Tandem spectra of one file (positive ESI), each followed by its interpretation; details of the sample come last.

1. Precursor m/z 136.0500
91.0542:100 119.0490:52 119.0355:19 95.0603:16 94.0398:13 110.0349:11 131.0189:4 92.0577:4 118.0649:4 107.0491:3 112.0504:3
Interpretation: Precursor loses C2H2O to 94.0398. Small ions: 110.0349 C4H4N3O+, 94.0398 C4H4N3+, 91.0542 C7H7+. Retention time: 0.3 min.

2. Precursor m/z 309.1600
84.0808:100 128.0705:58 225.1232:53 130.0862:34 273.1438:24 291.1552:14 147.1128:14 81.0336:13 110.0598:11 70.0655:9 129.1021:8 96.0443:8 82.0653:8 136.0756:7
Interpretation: Small ions: 147.1128 C6H15N2O2+, 136.0756 C8H10NO+, 130.0862 C6H12NO2+, 129.1021 C6H13N2O+, 128.0705 C6H10NO2+, 110.0598 C6H8NO+, 96.0443 C5H6NO+, 84.0808 C5H10N+, 82.0653 C5H8N+, 81.0336 C5H5O+, 70.0655 C4H8N+. Retention time: 0.3 min.

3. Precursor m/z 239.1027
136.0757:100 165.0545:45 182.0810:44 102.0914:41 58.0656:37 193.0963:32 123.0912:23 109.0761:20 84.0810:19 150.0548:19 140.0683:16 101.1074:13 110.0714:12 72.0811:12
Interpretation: [M+H]+ of C11H14N2O4; probably Gly-Tyr, NCC(=O)NC(Cc1ccc(O)cc1)C(=O)O or a near isomer. Likely class: Carboxylic acids and derivatives. (p = 0.74). Retention time: 0.4 min.
Peak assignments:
  193.0963: C10H13N2O2+ (CH2O2 lost)
  182.0810: C9H12NO3+ (C2H3NO lost)
  165.0545: C9H9O3+ (C2H6N2O lost)
  150.0548: C8H8NO2+ (C3H7NO2 lost)
  136.0757: C8H10NO+ (C3H5NO3 lost)
  123.0912: C7H11N2+ (C4H4O4 lost)
  109.0761: C6H9N2+ (C5H6O4 lost)
  102.0914: C5H12NO+ (C6H3NO3 lost)
  84.0810: C5H10N+ (C6H5NO4 lost)
  72.0811: C4H10N+ (C7H5NO4 lost)
  58.0656: C3H8N+ (C8H7NO4 lost)
Ranked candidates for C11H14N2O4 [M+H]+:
  Gly-Tyr, NCC(=O)NC(Cc1ccc(O)cc1)C(=O)O (0.74)
  other (0.26)

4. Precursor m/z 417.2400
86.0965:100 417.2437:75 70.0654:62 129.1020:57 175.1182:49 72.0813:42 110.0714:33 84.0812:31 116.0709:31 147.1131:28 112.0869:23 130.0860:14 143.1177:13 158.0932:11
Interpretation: Small ions: 147.1131 C6H15N2O2+, 143.1177 C7H15N2O+, 130.0860 C6H12NO2+, 129.1020 C6H13N2O+, 116.0709 C5H10NO2+, 112.0869 C5H10N3+, 110.0714 C5H8N3+, 86.0965 C5H12N+, 84.0812 C5H10N+, 72.0813 C4H10N+, 70.0654 C4H8N+. Retention time: 0.5 min.

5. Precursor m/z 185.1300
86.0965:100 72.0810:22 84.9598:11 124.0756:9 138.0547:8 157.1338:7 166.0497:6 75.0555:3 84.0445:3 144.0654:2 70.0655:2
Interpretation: Ion C9H17N2O2+, likely [M+H]+ of C9H16N2O2; structure open. (p = 0.81). Retention time: 0.6 min.
Peak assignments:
  157.1338: C8H17N2O+ (CO lost)
  124.0756: C7H10NO+ (C2H7NO lost)
  86.0965: C5H12N+ (C4H5NO2 lost)
  72.0810: C4H10N+ (C5H7NO2 lost)

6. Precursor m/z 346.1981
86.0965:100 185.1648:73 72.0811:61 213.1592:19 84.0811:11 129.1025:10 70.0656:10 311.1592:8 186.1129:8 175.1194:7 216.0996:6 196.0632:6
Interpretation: [M+H]+ of C15H27N3O6; a weak lead is Leu-Asp-Val, CC(C)CC(N)C(=O)NC(CC(=O)O)C(=O)NC(C(=O)O)C(C)C or something close to it. Likely class: Polypeptides. (p = 0.51). Retention time: 0.6 min.
Peak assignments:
  311.1592: C15H23N2O5+ (H2O + NH3 lost)
  213.1592: C11H21N2O2+ (C4H7NO4 lost)
  186.1129: C9H16NO3+ (C6H12N2O3 lost)
  185.1648: C10H21N2O+ (C5H7NO5 lost)
  129.1025: C6H13N2O+
  86.0965: C5H12N+
  84.0811: C5H10N+
  72.0811: C4H10N+
  70.0656: C4H8N+

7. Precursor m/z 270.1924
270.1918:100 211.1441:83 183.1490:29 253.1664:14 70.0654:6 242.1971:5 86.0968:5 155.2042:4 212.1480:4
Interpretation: [M+H]+ of C12H23N5O2; a weak lead is cyclo(L-Leu-Arg), CC(C)CC1NC(=O)C(CCCNC(=N)N)NC1=O or something close to it. Likely class: Carboxylic acids and derivatives. (p = 0.51). Retention time: 0.7 min.
Peak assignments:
  270.1918: C12H24N5O2+ precursor
  253.1664: C12H21N4O2+ (NH3 lost)
  242.1971: C11H24N5O+ (CO lost)
  211.1441: C11H19N2O2+ (CH5N3 lost)
  183.1490: C10H19N2O+ (C2H5N3O lost)
  86.0968: C5H12N+ (C7H12N4O2 lost)
  70.0654: C4H8N+
Ranked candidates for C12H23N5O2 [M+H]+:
  cyclo(L-Leu-Arg), CC(C)CC1NC(=O)C(CCCNC(=N)N)NC1=O (0.44)
  CCC(C)C1NC(=O)C(CCCNC(=N)N)NC1=O (in silico) (0.07)
  other (0.49)

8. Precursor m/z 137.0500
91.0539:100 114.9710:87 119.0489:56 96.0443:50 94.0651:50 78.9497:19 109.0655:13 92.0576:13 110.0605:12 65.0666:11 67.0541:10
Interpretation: Not annotated. Retention time: 0.8 min.

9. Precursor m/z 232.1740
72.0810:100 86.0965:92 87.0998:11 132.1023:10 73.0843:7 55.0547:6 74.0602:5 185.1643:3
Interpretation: [M+H]+ of C11H22N2O3; a weak lead is ValylIsoleucine, CCC(C)C(NC(=O)C(N)C(C)C)C(=O)O or something close to it. Likely class: Carboxylic acids and derivatives. What was isolated is the M+1 isotope of that ion. (p = 0.50). Retention time: 0.8 min.

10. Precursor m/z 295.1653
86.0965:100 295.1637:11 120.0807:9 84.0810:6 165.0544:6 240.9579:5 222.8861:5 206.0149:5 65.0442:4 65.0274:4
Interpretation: [M+H]+ of C15H22N2O4; a weak lead is H-Leu-Tyr-OH, CC(C)CC(N)C(=O)NC(Cc1ccc(O)cc1)C(=O)O or something close to it. Likely class: Carboxylic acids and derivatives. (p = 0.52). Retention time: 1.0 min.
Peak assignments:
  295.1637: C15H23N2O4+ precursor
  165.0544: C9H9O3+ (C6H14N2O lost)
  120.0807: C8H10N+ (C7H13NO4 lost)
  86.0965: C5H12N+
  84.0810: C5H10N+
Ranked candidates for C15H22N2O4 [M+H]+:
  H-Leu-Tyr-OH, CC(C)CC(N)C(=O)NC(Cc1ccc(O)cc1)C(=O)O (0.52)
  Ile-Tyr, CCC(C)C(N)C(=O)NC(Cc1ccc(O)cc1)C(=O)O (0.11)
  other (0.37)

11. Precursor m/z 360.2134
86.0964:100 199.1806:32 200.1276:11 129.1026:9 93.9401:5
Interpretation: Ion C16H30N3O6+, likely [M+H]+ of C16H29N3O6; structure open. (p = 0.97). Retention time: 1.2 min.
Peak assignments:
  200.1276: C10H18NO3+ (C6H12N2O3 lost)
  199.1806: C11H23N2O+ (C5H7NO5 lost)
  129.1026: C6H13N2O+
  86.0964: C5H12N+
Ranked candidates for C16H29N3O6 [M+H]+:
  Leu-Leu-Asp, CC(C)CC(N)C(=O)NC(CC(C)C)C(=O)NC(CC(=O)O)C(=O)O (0.16)
  other (0.84)

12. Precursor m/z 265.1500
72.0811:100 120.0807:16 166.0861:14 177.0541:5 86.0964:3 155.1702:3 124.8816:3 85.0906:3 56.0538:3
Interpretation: Small ions: 120.0807 C8H10N+, 72.0811 C4H10N+. Ranked ion formulas (unconfirmed): C9H21N4O5+ (55% of fragment height). Retention time: 1.9 min.

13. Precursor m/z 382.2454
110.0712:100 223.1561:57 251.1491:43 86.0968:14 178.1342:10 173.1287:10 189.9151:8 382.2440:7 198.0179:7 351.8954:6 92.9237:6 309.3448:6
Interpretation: [M+H]+ of C18H31N5O4; a weak lead is CCC(C)C(NC(=O)C(NC(=O)C(N)Cc1cnc[nH]1)C(C)CC)C(=O)O or something close to it. Likely class: Polypeptides. (p = 0.52). Retention time: 2.1 min.
Peak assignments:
  382.2440: C18H32N5O4+ precursor
  223.1561: C11H19N4O+ (C7H13NO3 lost)
  178.1342: C10H16N3+
  173.1287: C8H17N2O2+
  110.0712: C5H8N3+
  86.0968: C5H12N+
Ranked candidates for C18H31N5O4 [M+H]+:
  CC(C)CC(NC(=O)C(CC(C)C)NC(=O)C(N)Cc1cnc[nH]1)C(=O)O (0.16)
  CCC(C)C(NC(=O)C(CC(C)C)NC(=O)C(N)Cc1cnc[nH]1)C(=O)O (0.08)
  CCC(C)C(NC(=O)C(NC(=O)C(N)Cc1cnc[nH]1)C(C)CC)C(=O)O (0.08)
  CCC(C)C(NC(=O)C(N)Cc1cnc[nH]1)C(=O)NC(CC(C)C)C(=O)O (0.06)
  other (0.62)

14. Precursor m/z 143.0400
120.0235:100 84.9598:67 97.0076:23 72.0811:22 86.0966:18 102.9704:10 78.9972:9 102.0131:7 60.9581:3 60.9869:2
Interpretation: No annotation. Retention time: 2.1 min.

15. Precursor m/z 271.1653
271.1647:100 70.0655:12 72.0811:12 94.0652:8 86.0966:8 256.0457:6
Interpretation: Tentative composition C13H23N2O4+. This scan alone may not settle the call. (p = 0.71). Retention time: 2.2 min.
Peak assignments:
  271.1647: C13H23N2O4+ precursor
  94.0652: C6H8N+ (C7H15NO4 lost)
  86.0966: C5H12N+ (C8H11NO4 lost)
  72.0811: C4H10N+ (C9H13NO4 lost)
  70.0655: C4H8N+

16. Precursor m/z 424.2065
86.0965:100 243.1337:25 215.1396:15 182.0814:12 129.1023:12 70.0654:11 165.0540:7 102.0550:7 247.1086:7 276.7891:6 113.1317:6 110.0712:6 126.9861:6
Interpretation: [M+H]+ of C20H29N3O7; a weak lead is Glu-Leu-Tyr, CC(C)CC(NC(=O)C(N)CCC(=O)O)C(=O)NC(Cc1ccc(O)cc1)C(=O)O or something close to it. Likely class: Polypeptides. (p = 0.52). Retention time: 2.2 min.
Peak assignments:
  247.1086: C13H15N2O3+ (C7H15NO4 lost)
  243.1337: C11H19N2O4+ (C9H11NO3 lost)
  215.1396: C10H19N2O3+
  182.0814: C9H12NO3+
  165.0540: C9H9O3+
  129.1023: C6H13N2O+
  113.1317: C8H17+
  110.0712: C5H8N3+
  102.0550: C4H8NO2+
  86.0965: C5H12N+
  70.0654: C4H8N+
Ranked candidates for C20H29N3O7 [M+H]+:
  Glu-Leu-Tyr, CC(C)CC(NC(=O)C(N)CCC(=O)O)C(=O)NC(Cc1ccc(O)cc1)C(=O)O (0.07)
  Leu-Glu-Tyr, CC(C)CC(N)C(=O)NC(CCC(=O)O)C(=O)NC(Cc1ccc(O)cc1)C(=O)O (0.05)
  Glu-Ile-Tyr, CCC(C)C(NC(=O)C(N)CCC(=O)O)C(=O)NC(Cc1ccc(O)cc1)C(=O)O (0.04)
  Ile-Glu-Tyr, CCC(C)C(N)C(=O)NC(CCC(=O)O)C(=O)NC(Cc1ccc(O)cc1)C(=O)O (0.03)
  other (0.81)

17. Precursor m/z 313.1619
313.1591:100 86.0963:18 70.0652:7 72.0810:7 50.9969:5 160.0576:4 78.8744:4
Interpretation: Small ions: 86.0963 C5H12N+, 72.0810 C4H10N+, 70.0652 C4H8N+. Retention time: 2.2 min.

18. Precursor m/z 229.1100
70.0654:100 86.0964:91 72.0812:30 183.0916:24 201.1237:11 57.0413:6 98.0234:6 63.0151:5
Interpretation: Small ions: 86.0964 C5H12N+, 72.0812 C4H10N+, 70.0654 C4H8N+. Ranked ion formulas (unconfirmed): C11H18ClN2O+ (62% of fragment height). Retention time: 2.3 min.

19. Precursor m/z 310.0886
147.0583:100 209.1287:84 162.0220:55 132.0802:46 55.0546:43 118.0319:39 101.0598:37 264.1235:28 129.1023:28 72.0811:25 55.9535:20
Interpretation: Small ions: 132.0802 C9H10N+, 101.0598 C5H9O2+, 72.0811 C4H10N+, 55.0546 C4H7+. Retention time: 2.4 min.

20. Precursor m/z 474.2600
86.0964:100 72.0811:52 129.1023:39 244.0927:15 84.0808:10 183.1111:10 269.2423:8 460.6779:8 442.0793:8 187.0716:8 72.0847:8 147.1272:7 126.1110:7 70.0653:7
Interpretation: Small ions: 129.1023 C6H13N2O+, 86.0964 C5H12N+, 84.0808 C5H10N+, 72.0811 C4H10N+, 70.0653 C4H8N+. Ranked ion formulas (unconfirmed): C25H36N3O6+ (61% of fragment height). Retention time: 2.4 min.

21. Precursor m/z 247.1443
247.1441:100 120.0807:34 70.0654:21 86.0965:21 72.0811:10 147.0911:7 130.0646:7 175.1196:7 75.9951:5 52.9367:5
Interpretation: Tentative composition C14H19N2O2+. Likely class: Carboxylic acids and derivatives. (p = 0.77). Retention time: 2.4 min.
Peak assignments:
  247.1441: C14H19N2O2+ precursor
  147.0911: C9H11N2+ (C5H8O2 lost)
  130.0646: C9H8N+ (C5H11NO2 lost)
  120.0807: C8H10N+ (C6H9NO2 lost)
  86.0965: C5H12N+ (C9H7NO2 lost)
  72.0811: C4H10N+ (C10H9NO2 lost)
  70.0654: C4H8N+ (C10H11NO2 lost)

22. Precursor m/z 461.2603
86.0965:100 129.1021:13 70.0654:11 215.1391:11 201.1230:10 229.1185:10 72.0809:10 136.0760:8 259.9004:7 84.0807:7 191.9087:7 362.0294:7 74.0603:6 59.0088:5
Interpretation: Ion C20H37N4O8+, likely [M+H]+ of C20H36N4O8; structure open. (p = 0.90). Retention time: 2.5 min.
Peak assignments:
  229.1185: C10H17N2O4+
  215.1391: C10H19N2O3+
  201.1230: C9H17N2O3+
  136.0760: C8H10NO+
  129.1021: C6H13N2O+
  86.0965: C5H12N+
  84.0807: C5H10N+
  74.0603: C3H8NO+
  72.0809: C4H10N+
  70.0654: C4H8N+

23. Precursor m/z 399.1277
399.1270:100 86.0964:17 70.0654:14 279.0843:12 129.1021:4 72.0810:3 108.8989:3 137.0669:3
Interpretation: Likely Riboflavin, Cc1cc2nc3c(=O)[nH]c(=O)nc-3n(CC(O)C(O)C(O)CO)c2cc1C (C17H20N4O6, [M+Na]+). Likely class: Pteridines and derivatives. (p = 0.73). Retention time: 2.5 min.
Peak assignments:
  399.1270: C17H20N4NaO6+ precursor
  129.1021: C6H13N2O+
  86.0964: C5H12N+
  72.0810: C4H10N+
  70.0654: C4H8N+
Ranked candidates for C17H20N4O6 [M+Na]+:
  Riboflavin, Cc1cc2nc3c(=O)[nH]c(=O)nc-3n(CC(O)C(O)C(O)CO)c2cc1C (0.73)
  other (0.27)

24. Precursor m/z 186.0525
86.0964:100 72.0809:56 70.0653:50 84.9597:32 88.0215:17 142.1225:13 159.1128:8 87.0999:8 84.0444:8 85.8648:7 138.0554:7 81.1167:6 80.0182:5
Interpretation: Ion formula C4H13NO5P+; adduct and structure open. This scan alone may not settle the call. Retention time: 2.6 min.

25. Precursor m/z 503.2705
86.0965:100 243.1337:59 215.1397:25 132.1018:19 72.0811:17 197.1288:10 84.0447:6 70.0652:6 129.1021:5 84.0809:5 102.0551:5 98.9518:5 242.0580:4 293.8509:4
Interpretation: [M+H]+ of C22H38N4O9; a weak lead is CC(C)CC(N)C(=O)NC(CCC(=O)O)C(=O)NC(CCC(=O)O)C(=O)NC(CC(C)C)C(=O)O or something close to it. Likely class: Polypeptides. (p = 0.52). Retention time: 2.6 min.
Peak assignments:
  243.1337: C11H19N2O4+
  215.1397: C10H19N2O3+
  197.1288: C10H17N2O2+
  132.1018: C6H14NO2+
  129.1021: C6H13N2O+
  102.0551: C4H8NO2+
  86.0965: C5H12N+
  84.0809: C5H10N+
  84.0447: C4H6NO+
  72.0811: C4H10N+
  70.0652: C4H8N+
Ranked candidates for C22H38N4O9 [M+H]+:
  CC(C)CC(N)C(=O)NC(CCC(=O)O)C(=O)NC(CCC(=O)O)C(=O)NC(CC(C)C)C(=O)O (0.34)
  other (0.66)

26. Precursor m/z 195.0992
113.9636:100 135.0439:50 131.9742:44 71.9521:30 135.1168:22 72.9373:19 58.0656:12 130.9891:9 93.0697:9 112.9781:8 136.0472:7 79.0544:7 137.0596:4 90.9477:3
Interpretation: Small ions: 58.0656 C3H8N+. Retention time: 2.7 min.

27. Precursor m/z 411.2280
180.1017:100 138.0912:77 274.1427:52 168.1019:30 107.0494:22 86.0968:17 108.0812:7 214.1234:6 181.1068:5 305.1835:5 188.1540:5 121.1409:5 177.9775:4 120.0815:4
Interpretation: Ion C24H31N2O4+, likely [M+H]+ of C24H30N2O4; structure open. (p = 0.88). Retention time: 3.1 min.
Peak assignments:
  274.1427: C16H20NO3+ (C8H11NO lost)
  214.1234: C14H16NO+ (C10H15NO3 lost)
  180.1017: C10H14NO2+
  168.1019: C9H14NO2+
  138.0912: C8H12NO+
  120.0815: C8H10N+
  108.0812: C7H10N+
  107.0494: C7H7O+
  86.0968: C5H12N+

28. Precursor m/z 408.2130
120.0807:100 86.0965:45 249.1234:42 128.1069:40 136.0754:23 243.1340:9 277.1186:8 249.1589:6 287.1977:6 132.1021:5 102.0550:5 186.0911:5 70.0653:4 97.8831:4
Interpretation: Ion C20H30N3O6+, likely [M+H]+ of C20H29N3O6; structure open. Likely class: Polypeptides. (p = 0.96). Retention time: 3.1 min.
Peak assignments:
  277.1186: C14H17N2O4+ (C6H13NO2 lost)
  249.1589: C14H21N2O2+ (C6H9NO4 lost)
  249.1234: C13H17N2O3+ (C7H13NO3 lost)
  243.1340: C11H19N2O4+ (C9H11NO2 lost)
  186.0911: C12H12NO+
  136.0754: C8H10NO+
  132.1021: C6H14NO2+
  128.1069: C7H14NO+
  120.0807: C8H10N+
  102.0550: C4H8NO2+
  86.0965: C5H12N+
  70.0653: C4H8N+
Ranked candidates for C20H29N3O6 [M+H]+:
  Phe-Glu-Leu, CC(C)CC(NC(=O)C(CCC(=O)O)NC(=O)C(N)Cc1ccccc1)C(=O)O (0.30)
  Phe-Glu-Ile, CCC(C)C(NC(=O)C(CCC(=O)O)NC(=O)C(N)Cc1ccccc1)C(=O)O (0.14)
  other (0.56)

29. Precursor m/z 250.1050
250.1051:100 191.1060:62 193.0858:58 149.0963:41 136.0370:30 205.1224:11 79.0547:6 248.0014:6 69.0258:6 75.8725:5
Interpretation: Ion formula C11H17NNaO4+; adduct and structure open. This ion alone may not settle the call. (p = 0.92). Retention time: 3.3 min.
Peak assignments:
  250.1051: C11H17NNaO4+ precursor
  193.0858: C11H13O3+ (H4NNaO lost)
  149.0963: C10H13O+ (CH4NNaO3 lost)
  136.0370: C5H7NNaO2+ (C6H10O2 lost)
  79.0547: C6H7+ (C5H10NNaO4 lost)

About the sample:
Species: Rattus norvegicus
Instrument: Q Exactive
Material: cecum
Setting: site NY
Method: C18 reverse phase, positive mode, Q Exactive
Extract: 50% MeOH
Study: CMI - SEED - Cecum Metabolomics
Repository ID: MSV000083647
